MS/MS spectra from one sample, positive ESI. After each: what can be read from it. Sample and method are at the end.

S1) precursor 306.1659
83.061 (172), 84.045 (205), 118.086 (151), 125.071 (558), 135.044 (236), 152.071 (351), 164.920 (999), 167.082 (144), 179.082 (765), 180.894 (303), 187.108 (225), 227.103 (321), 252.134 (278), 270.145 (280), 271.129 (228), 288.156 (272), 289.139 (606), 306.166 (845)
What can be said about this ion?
Likely formula C12H23N3O6 ([M+H]+, ion C12H24N3O6+). Confidence 0.92. Eluted at 0.6 min.
Peak formulas, by exact mass: 83.061 C4H7N2+; 84.045 C4H6NO+; 118.086 C5H12NO2+ loss of C7H12N2O4; 125.071 C6H9N2O+ loss of C6H15NO5; 135.044 C8H7O2+ loss of C4H17N3O4; 152.071 C8H10NO2+ loss of C4H14N2O4; 167.082 C8H11N2O2+ loss of C4H13NO4; 179.082 C9H11N2O2+ loss of C3H13NO4; 187.108 C8H15N2O3+ loss of C4H9NO3; 227.103 C10H15N2O4+ loss of C2H9NO2; 252.134 C12H18N3O3+ loss of 3 H2O; 270.145 C12H20N3O4+ loss of 2 H2O; 271.129 C12H19N2O5+ loss of H2O + NH3; 288.156 C12H22N3O5+ loss of H2O; 306.166 C12H24N3O6+ precursor

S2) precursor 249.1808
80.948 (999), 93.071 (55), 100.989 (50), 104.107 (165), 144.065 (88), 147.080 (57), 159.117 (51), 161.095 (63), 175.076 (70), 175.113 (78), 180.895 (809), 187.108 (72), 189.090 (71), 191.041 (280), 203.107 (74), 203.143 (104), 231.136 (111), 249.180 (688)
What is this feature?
Low-mass fragments fit 104.107 C5H14NO+. Often a marker: 104.107 (choline); isomers are possible. No formula scored well. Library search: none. Eluted at 0.6 min.

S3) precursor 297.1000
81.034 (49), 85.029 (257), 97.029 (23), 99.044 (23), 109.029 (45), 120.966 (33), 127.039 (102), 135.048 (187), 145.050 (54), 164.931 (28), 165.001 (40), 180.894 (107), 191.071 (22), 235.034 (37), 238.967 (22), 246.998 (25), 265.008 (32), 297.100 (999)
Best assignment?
Mass differences fit C6H10O5 to 135.048. Low-mass fragments fit 145.050 C6H9O4+, 127.039 C6H7O3+, 109.029 C6H5O2+, 97.029 C5H5O2+, 85.029 C4H5O2+, 81.034 C5H5O+. No formula scored well. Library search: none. Eluted at 0.6 min.

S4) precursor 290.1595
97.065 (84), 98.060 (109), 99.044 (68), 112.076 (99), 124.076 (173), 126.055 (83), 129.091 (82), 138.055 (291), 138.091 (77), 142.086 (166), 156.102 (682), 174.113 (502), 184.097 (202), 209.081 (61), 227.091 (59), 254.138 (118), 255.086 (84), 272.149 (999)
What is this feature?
Likely formula C13H23NO6 ([M+H]+, ion C13H24NO6+). Confidence 0.83. Eluted at 3.0 min.
Peak formulas, by exact mass: 97.065 C6H9O+ loss of C7H15NO5; 98.060 C5H8NO+ loss of C8H16O5; 99.044 C5H7O2+ loss of C8H17NO4; 112.076 C6H10NO+ loss of C7H14O5; 124.076 C7H10NO+ loss of C6H14O5; 126.055 C6H8NO2+ loss of C7H16O4; 129.091 C7H13O2+ loss of C6H11NO4; 138.055 C7H8NO2+ loss of C6H16O4; 138.091 C8H12NO+ loss of C5H12O5; 142.086 C7H12NO2+ loss of C6H12O4; 156.102 C8H14NO2+ loss of C5H10O4; 174.113 C8H16NO3+ loss of C5H8O3; 184.097 C9H14NO3+ loss of C4H10O3; 209.081 C11H13O4+ loss of C2H11NO2; 227.091 C11H15O5+ loss of C2H9NO

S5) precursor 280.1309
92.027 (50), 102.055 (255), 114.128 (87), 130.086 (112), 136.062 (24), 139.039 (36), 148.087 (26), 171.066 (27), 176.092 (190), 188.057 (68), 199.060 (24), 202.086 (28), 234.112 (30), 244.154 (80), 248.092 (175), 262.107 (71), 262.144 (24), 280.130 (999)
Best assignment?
Mass differences fit HCl to 244.154. Low-mass fragments fit 171.066 C8H11O4+, 148.087 C8H10N3+, 139.039 C7H7O3+, 136.062 C5H6N5+, 130.086 C6H12NO2+, 114.128 C7H16N+, 102.055 C4H8NO2+. No formula scored well. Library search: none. Eluted at 3.0 min.

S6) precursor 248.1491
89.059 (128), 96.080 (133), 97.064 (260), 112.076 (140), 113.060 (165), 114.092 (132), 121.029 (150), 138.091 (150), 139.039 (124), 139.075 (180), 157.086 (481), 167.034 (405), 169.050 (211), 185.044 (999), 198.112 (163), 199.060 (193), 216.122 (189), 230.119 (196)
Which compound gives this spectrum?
The ion is C11H22NO5+. A better scan would help confirm this. Eluted at 3.7 min.

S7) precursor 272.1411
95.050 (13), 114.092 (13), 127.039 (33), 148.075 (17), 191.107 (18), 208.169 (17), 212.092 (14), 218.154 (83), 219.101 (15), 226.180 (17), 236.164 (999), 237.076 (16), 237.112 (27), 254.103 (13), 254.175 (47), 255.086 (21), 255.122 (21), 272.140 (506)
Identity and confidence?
Likely formula C14H22ClNO2 ([M+H]+, ion C14H23ClNO2+). Confidence 0.79. Eluted at 3.8 min.
Peak formulas, by exact mass: 218.154 C14H20NO+ loss of H3ClO; 236.164 C14H22NO2+ loss of HCl; 272.140 C14H23ClNO2+ precursor
Candidates for C14H22ClNO2 [M+H]+, with the chance of each: CCN(CCO)CC(Cl)c1cc(C)ccc1OC (4%); O=C1CC(C2(Cl)CCCC2)CC2CCC(CO)N12 (3%); CCOc1ccc(C)cc1C(Cl)CN(C)CCO (3%); something else (90%)

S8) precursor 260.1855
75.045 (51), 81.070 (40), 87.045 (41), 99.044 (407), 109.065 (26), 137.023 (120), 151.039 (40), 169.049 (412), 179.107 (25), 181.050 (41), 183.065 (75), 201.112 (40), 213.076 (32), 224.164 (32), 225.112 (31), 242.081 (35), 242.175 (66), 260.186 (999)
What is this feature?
The ion is C13H26NO4+. Eluted at 4.3 min.

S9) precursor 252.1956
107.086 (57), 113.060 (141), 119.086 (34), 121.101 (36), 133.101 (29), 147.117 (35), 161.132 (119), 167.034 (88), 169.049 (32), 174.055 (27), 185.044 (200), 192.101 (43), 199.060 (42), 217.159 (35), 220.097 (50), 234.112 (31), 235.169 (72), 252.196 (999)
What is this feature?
The ion is C15H26NO2+. Confidence 0.97. Eluted at 4.6 min.
Peak formulas, by exact mass: 107.086 C8H11+ loss of C7H15NO2; 113.060 C6H9O2+ loss of C9H17N; 119.086 C9H11+ loss of C6H15NO2; 121.101 C9H13+ loss of C6H13NO2; 133.101 C10H13+ loss of C5H13NO2; 147.117 C11H15+ loss of C4H11NO2; 161.132 C12H17+ loss of C3H9NO2; 217.159 C15H21O+ loss of H2O + NH3; 235.169 C15H23O2+ loss of NH3; 252.196 C15H26NO2+ precursor

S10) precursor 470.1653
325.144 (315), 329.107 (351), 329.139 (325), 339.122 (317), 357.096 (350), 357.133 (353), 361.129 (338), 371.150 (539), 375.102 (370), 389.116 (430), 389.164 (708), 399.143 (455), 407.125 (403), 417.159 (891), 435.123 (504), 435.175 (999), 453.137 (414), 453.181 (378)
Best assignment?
Ion formula probably C21H28NO11+. A better scan would help confirm this. Eluted at 4.6 min.

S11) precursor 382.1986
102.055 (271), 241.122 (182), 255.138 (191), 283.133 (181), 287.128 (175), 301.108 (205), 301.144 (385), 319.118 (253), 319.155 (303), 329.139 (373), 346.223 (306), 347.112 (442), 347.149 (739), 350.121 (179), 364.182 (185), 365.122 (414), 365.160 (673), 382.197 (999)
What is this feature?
Likely metal adduct ion. Confidence 0.63. Eluted at 4.9 min.

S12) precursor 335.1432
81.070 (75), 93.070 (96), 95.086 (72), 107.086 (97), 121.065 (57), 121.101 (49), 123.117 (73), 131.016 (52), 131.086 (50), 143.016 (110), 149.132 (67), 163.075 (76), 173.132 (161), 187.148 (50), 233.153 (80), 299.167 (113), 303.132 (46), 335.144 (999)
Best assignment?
Mass differences fit HCl to 299.167. Low-mass fragments fit 173.132 C13H17+, 149.132 C11H17+, 131.086 C10H11+, 123.117 C9H15+, 121.101 C9H13+, 121.065 C8H9O+, 107.086 C8H11+, 95.086 C7H11+, 93.070 C7H9+, 81.070 C6H9+. No formula scored well. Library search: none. Eluted at 5.0 min.

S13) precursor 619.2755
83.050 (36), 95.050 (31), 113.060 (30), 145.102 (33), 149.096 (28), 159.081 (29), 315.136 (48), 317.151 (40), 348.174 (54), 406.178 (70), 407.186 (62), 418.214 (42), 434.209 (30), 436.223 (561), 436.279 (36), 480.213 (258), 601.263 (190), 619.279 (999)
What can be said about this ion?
Likely formula C33H38N4O8 ([M+H]+, ion C33H39N4O8+). Class: Tetrapyrroles and derivatives. Confidence 0.88. Eluted at 6.3 min.
Peak formulas, by exact mass: 83.050 C5H7O+; 95.050 C6H7O+; 113.060 C6H9O2+; 145.102 C11H13+; 149.096 C10H13O+; 159.081 C11H11O+; 317.151 C17H21N2O4+; 406.178 C23H24N3O4+; 407.186 C25H27O5+; 418.214 C25H28N3O3+; 434.209 C25H28N3O4+ loss of C8H11NO4; 436.223 C25H30N3O4+ loss of C8H9NO4; 480.213 C26H30N3O6+ loss of C7H9NO2; 619.279 C33H39N4O8+ precursor

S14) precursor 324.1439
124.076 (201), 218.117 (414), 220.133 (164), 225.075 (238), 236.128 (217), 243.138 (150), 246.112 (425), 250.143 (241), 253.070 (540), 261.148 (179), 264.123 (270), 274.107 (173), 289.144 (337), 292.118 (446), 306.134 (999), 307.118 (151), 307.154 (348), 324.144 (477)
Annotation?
Likely formula C16H21NO6 ([M+H]+, ion C16H22NO6+). Confidence 0.86. Eluted at 6.5 min.
Peak formulas, by exact mass: 124.076 C7H10NO+; 218.117 C13H16NO2+ loss of C3H6O4; 220.133 C13H18NO2+ loss of C3H4O4; 225.075 C11H13O5+ loss of C5H9NO; 236.128 C13H18NO3+ loss of C3H4O3; 246.112 C14H16NO3+ loss of C2H6O3; 253.070 C12H13O6+ loss of C4H9N; 264.123 C14H18NO4+ loss of C2H4O2; 274.107 C15H16NO4+ loss of CH6O2; 292.118 C15H18NO5+ loss of CH4O; 306.134 C16H20NO5+ loss of H2O; 307.118 C16H19O6+ loss of NH3; 324.144 C16H22NO6+ precursor

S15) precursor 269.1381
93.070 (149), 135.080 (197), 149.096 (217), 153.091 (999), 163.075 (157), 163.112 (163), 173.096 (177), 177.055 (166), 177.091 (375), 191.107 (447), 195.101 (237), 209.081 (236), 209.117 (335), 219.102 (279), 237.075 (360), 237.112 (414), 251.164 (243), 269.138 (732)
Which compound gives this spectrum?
Likely formula C14H20O5 ([M+H]+, ion C14H21O5+). Confidence 0.84. Eluted at 6.7 min.
Peak formulas, by exact mass: 93.070 C7H9+ loss of C7H12O5; 135.080 C9H11O+ loss of C5H10O4; 149.096 C10H13O+ loss of C4H8O4; 153.091 C9H13O2+ loss of C5H8O3; 163.075 C10H11O2+ loss of C4H10O3; 163.112 C11H15O+ loss of C3H6O4; 173.096 C12H13O+ loss of C2H8O4; 177.091 C11H13O2+ loss of C3H8O3; 191.107 C12H15O2+ loss of C2H6O3; 195.101 C11H15O3+ loss of C3H6O2; 209.081 C11H13O4+ loss of C3H8O; 219.102 C13H15O3+ loss of CH6O2; 269.138 C14H21O5+ precursor

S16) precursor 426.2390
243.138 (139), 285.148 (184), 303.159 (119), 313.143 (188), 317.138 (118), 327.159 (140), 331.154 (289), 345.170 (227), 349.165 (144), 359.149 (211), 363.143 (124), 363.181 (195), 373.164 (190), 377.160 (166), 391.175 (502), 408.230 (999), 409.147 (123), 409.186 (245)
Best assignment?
Mass differences fit H2O to 408.230. No formula scored well. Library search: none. Eluted at 6.8 min.

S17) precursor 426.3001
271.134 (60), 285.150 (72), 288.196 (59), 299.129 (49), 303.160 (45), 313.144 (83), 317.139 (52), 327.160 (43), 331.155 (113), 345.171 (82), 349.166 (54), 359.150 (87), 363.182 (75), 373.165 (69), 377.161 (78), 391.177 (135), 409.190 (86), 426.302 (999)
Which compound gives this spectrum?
No formula scored well. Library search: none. Eluted at 7.0 min.

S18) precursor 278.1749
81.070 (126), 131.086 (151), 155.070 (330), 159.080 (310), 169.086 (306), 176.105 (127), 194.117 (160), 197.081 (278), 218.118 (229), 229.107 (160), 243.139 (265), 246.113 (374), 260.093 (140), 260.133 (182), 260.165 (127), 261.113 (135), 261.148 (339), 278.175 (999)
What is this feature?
The ion is C16H24NO3+. Confidence 0.99. Eluted at 7.1 min.
Peak formulas, by exact mass: 81.070 C6H9+ loss of C10H15NO3; 131.086 C10H11+ loss of C6H13NO3; 155.070 C8H11O3+ loss of C8H13N; 159.080 C11H11O+ loss of C5H13NO2; 169.086 C9H13O3+ loss of C7H11N; 194.117 C11H16NO2+ loss of C5H8O; 218.118 C13H16NO2+ loss of C3H8O; 243.139 C16H19O2+ loss of H2O + NH3; 260.165 C16H22NO2+ loss of H2O; 261.148 C16H21O3+ loss of NH3; 278.175 C16H24NO3+ precursor

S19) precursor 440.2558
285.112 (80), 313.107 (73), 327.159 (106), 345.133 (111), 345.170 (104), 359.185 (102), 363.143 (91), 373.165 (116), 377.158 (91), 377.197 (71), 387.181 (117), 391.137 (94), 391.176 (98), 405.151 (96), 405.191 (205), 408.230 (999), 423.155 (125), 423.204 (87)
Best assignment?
Mass differences fit CH4O to 408.230. No formula scored well. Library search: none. Eluted at 7.2 min.

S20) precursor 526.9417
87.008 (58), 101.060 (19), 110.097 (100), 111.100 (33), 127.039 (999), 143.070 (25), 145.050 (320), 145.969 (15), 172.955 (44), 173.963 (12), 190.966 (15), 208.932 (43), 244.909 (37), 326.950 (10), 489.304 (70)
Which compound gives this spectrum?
Low-mass fragments fit 127.039 C6H7O3+, 110.097 C7H12N+, 87.008 C3H3O3+. No formula scored well. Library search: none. Eluted at 7.5 min.

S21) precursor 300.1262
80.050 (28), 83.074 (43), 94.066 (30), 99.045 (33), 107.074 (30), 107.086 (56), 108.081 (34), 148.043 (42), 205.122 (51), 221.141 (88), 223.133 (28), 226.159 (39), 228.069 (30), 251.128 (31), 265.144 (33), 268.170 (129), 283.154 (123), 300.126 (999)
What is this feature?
Low-mass fragments fit 108.081 C7H10N+, 107.086 C8H11+, 99.045 C5H7O2+, 94.066 C6H8N+, 80.050 C5H6N+. No formula scored well. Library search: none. Eluted at 7.5 min.

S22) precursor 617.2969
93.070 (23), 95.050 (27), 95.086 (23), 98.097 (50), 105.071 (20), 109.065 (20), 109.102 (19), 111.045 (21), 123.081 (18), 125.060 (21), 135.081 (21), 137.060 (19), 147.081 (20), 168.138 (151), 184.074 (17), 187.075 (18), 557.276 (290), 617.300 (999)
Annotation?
Ion formula probably C34H41N4O7+. Confidence 0.54. Eluted at 7.6 min.
Peak formulas, by exact mass: 93.070 C7H9+; 95.050 C6H7O+; 95.086 C7H11+; 98.097 C6H12N+; 105.071 C8H9+; 109.065 C7H9O+; 109.102 C8H13+; 111.045 C6H7O2+; 123.081 C8H11O+; 125.060 C7H9O2+; 135.081 C9H11O+; 137.060 C8H9O2+; 147.081 C10H11O+; 168.138 C10H18NO+; 187.075 C12H11O2+; 557.276 C32H37N4O5+ loss of C2H4O2; 617.300 C34H41N4O7+ precursor

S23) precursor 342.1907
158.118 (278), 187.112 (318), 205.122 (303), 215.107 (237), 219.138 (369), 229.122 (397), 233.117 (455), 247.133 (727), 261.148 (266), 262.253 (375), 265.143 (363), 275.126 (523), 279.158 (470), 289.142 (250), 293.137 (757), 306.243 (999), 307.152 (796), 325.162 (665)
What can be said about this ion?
Ion formula probably C17H28NO6+. This ion alone may not settle the call. Eluted at 7.8 min.

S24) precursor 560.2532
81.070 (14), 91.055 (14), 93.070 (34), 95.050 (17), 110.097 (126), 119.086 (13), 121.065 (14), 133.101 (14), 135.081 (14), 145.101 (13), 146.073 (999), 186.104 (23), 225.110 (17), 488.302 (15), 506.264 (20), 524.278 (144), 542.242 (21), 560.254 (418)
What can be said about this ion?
Mass differences fit HCl to 524.278. Low-mass fragments fit 110.097 C7H12N+. No formula scored well. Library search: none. Eluted at 7.8 min.

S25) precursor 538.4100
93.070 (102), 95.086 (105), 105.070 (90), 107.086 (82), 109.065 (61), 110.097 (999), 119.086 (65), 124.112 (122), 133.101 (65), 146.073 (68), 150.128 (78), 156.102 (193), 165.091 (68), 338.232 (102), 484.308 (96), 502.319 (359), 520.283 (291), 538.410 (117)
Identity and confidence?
Ion formula probably C31H56NO6+. Confidence 0.61. Eluted at 8.0 min.
Peak formulas, by exact mass: 93.070 C7H9+; 95.086 C7H11+; 105.070 C8H9+; 107.086 C8H11+; 109.065 C7H9O+; 110.097 C7H12N+; 119.086 C9H11+; 124.112 C8H14N+; 133.101 C10H13+; 150.128 C10H16N+; 156.102 C8H14NO2+; 165.091 C10H13O2+; 538.410 C31H56NO6+ precursor

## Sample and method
Source given for the study: environmental samples
MS platform: Q Exactive
Sample: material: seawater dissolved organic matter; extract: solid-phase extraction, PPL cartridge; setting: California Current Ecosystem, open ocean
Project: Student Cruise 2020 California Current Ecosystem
